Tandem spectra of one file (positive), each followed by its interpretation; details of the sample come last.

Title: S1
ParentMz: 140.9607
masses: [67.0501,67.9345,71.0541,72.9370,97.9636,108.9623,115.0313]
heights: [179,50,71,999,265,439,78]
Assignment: Reads as inorganic or metal-containing ion. This scan alone may not settle the call. Estimated probability 0.77. Elutes at 36.1 min.

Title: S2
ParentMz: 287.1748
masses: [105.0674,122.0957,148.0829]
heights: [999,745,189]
annotation: ["C8H9+","C8H12N+",null]
Assignment: Ion formula probably C17H23N2O2+. Another ion of the same compound would help confirm this. Estimated probability 0.88. Elutes at 29.8 min.

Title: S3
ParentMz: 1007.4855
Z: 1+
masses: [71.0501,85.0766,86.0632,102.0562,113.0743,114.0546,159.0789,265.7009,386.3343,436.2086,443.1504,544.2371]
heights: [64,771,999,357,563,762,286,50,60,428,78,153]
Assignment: Small ions: 102.0562 C4H8NO2+, 85.0766 C4H9N2+. Elutes at 34.0 min.

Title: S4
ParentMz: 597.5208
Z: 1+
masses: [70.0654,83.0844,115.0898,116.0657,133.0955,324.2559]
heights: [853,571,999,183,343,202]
annotation: ["C4H8N+","C6H11+",null,null,"C5H13N2O2+",null]
Assignment: Ion formula C35H69N2O5+; adduct and structure open. Estimated probability 1.00. Elutes at 32.5 min.

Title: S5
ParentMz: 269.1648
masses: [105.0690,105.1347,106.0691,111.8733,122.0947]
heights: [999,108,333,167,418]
annotation: ["C8H9+ (piece *CCc1ccccc1)",null,null,null,"C8H12N+ (piece *NCCc1ccccc1)"]
Assignment: Likely 1,3-Diphenethylurea, O=C(NCCc1ccccc1)NCCc1ccccc1 (C17H20N2O, [M+H]+). Estimated probability 0.81. Elutes at 29.8 min.
Chance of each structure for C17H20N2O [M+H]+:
- 1,3-Diphenethylurea, O=C(NCCc1ccccc1)NCCc1ccccc1 (81%)
- not listed (19%)

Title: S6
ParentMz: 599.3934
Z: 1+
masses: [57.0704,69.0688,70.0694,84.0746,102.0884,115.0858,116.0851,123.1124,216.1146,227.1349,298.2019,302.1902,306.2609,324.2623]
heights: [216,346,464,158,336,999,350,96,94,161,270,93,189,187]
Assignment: Small ions: 115.0858 C5H11N2O+, 69.0688 C5H9+, 57.0704 C4H9+. Elutes at 33.6 min.

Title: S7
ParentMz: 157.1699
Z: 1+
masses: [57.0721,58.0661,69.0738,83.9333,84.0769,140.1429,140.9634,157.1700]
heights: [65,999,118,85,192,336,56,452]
annotation: [null,"C3H8N+",null,null,null,"C9H18N+",null,"C9H21N2+ precursor"]
Assignment: [M+H]+ of C9H20N2; best candidate, uncertain: 4-Amino-2,2,6,6-tetramethylpyridine, CC1(C)CC(N)CC(C)(C)N1. Class: Piperidines. Estimated probability 0.64. Elutes at 34.3 min.
Chance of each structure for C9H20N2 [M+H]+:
- 4-Amino-2,2,6,6-tetramethylpyridine, CC1(C)CC(N)CC(C)(C)N1 (64%)
- not listed (36%)

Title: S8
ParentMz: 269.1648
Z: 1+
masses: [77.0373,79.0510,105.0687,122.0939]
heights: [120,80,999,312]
annotation: ["C6H5+",null,"C8H9+","C8H12N+"]
Assignment: Tentatively 1,3-Diphenethylurea, O=C(NCCc1ccccc1)NCCc1ccccc1 or a related isomer (C17H20N2O, [M+H]+). Estimated probability 0.56. Elutes at 36.9 min.
Chance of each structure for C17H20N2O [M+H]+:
- 1,3-Diphenethylurea, O=C(NCCc1ccccc1)NCCc1ccccc1 (27%)
- not listed (73%)

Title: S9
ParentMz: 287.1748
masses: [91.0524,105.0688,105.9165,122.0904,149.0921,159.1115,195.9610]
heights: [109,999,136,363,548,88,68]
annotation: ["C7H7+","C8H9+",null,null,null,"C7H15N2O2+",null]
Assignment: Ion formula C17H23N2O2+; adduct and structure open. This scan alone may not settle the call. Estimated probability 0.94. Elutes at 30.2 min.

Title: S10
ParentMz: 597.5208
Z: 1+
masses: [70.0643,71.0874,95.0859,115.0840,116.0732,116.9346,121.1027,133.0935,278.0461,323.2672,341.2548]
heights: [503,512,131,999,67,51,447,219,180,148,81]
annotation: ["C4H8N+",null,"C7H11+","C5H11N2O+",null,null,null,null,null,"C19H35N2O2+",null]
Assignment: Likely formula C35H68N2O5 ([M+H]+, ion C35H69N2O5+). Class: Carboxylic acids and derivatives. Estimated probability 0.74. Elutes at 32.1 min.
Chance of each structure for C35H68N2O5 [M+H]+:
- 5-amino-2-(9-undecanoyloxynonadecanoylamino)pentanoic acid, CCCCCCCCCCC(=O)OC(CCCCCCCCCC)CCCCCCCC(=O)NC(CCCN)C(=O)O (26%)
- 5-amino-2-(9-dodecanoyloxyoctadecanoylamino)pentanoic acid, CCCCCCCCCCCC(=O)OC(CCCCCCCCC)CCCCCCCC(=O)NC(CCCN)C(=O)O (12%)
- 5-amino-2-(9-decanoyloxyicosanoylamino)pentanoic acid, CCCCCCCCCCCC(CCCCCCCC(=O)NC(CCCN)C(=O)O)OC(=O)CCCCCCCCC (11%)
- CCCCCCCCCCCCCCCC(=O)OC(CCCCCC)CCCCCCC(=O)NC(CCCN)C(=O)O (8%)
- CCCCCCCCCCCCC(=O)OC(CCCCCCCC)CCCCCCCC(=O)NC(CCCN)C(=O)O (5%)
- not listed (38%)

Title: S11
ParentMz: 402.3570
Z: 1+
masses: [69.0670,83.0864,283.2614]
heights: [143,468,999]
annotation: [null,"C6H11+","C18H35O2+"]
Assignment: Ion formula probably C23H48NO4+. Estimated probability 0.79. Elutes at 29.6 min.

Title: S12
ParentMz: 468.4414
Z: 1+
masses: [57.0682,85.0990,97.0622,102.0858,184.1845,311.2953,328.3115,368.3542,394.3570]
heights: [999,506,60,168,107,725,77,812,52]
annotation: ["C4H9+","C6H13+",null,null,null,"C20H39O2+",null,"C23H46NO2+",null]
Assignment: Ion formula probably C29H58NO3+. Estimated probability 0.51. Elutes at 33.0 min.

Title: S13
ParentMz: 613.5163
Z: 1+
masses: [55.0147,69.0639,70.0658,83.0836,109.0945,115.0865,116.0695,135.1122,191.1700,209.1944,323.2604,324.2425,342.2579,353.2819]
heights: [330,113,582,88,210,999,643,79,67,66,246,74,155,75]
annotation: [null,null,"C4H8N+","C6H11+",null,"C5H11N2O+","C5H10NO2+","C5H15N2O2+",null,null,null,null,"C19H36NO4+",null]
Assignment: Likely formula C35H68N2O6 ([M+H]+, ion C35H69N2O6+). Estimated probability 0.84. Elutes at 29.9 min.
Chance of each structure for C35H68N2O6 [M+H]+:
- CCCCCCCCCCCCCC(O)CC(=O)OC(CCCCCCCCCCC)CC(=O)NC(CCCN)C(=O)O (in silico) (13%)
- CC(C)CCCCCCCCCCC(O)CC(=O)OC(CCCCCCCCC(C)C)CC(=O)NC(CCCN)C(=O)O (in silico) (7%)
- not listed (80%)

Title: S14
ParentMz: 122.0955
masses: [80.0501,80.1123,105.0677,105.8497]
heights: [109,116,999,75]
annotation: ["C5H6N+",null,"C8H9+",null]
Assignment: Likely formula C8H11N ([M+H]+, ion C8H12N+). Estimated probability 0.84. Elutes at 31.8 min.
Chance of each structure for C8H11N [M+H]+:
- Phenethylamine, NCCc1ccccc1 (34%)
- not listed (66%)

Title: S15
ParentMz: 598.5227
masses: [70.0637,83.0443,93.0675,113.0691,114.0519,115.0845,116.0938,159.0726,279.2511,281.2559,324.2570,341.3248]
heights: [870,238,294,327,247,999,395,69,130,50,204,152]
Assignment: Likely formula C35H68N2O5 ([M+H]+, ion C35H69N2O5+). The selected precursor is its M+1 isotope peak. Estimated probability 0.88. Elutes at 31.4 min.

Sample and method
Organism: Streptomyces sp.
Instrument: 6530A Q-TOF LC/MS
Latitude and longitude as deposited: 18.06 N, 89.48 W
Strain: KL118A
Title: Mexican Actinobacterial Isolates
